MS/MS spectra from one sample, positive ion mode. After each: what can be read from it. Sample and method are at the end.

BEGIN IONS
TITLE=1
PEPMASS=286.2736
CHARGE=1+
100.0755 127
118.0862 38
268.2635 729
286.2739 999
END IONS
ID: Likely formula C17H35NO2 ([M+H]+, ion C17H36NO2+). RT = 8.2 min.
Peak assignments: 100.0755 C5H10NO+; 118.0862 C5H12NO2+; 268.2635 C17H34NO+ loss of H2O; 286.2739 C17H36NO2+ (precursor)

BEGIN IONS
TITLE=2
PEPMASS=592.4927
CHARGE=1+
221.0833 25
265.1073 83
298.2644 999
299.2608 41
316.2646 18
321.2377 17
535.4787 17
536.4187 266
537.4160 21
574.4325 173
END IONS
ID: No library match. Tentative formulas, best first: C36H66NO5+ 0.39. RT = 16.4 min

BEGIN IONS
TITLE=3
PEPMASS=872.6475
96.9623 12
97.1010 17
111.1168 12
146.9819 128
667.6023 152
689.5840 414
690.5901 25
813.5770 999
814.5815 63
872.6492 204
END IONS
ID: Likely formula C50H92NO7P ([M+Na]+, ion C50H92NNaO7P+). Likely class: Glycerophospholipids. RT = 22.8 min.
Peak assignments: 146.9819 C2H5NaO4P+; 813.5770 C47H83NaO7P+ loss of C3H9N; 872.6492 C50H92NNaO7P+ (precursor)

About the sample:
Source: Homo sapiens
Sample metadata: material: plasma; method: LC-MS positive mode, Orbitrap Velos, CSH column; extract: modified Folch chloroform/methanol
Data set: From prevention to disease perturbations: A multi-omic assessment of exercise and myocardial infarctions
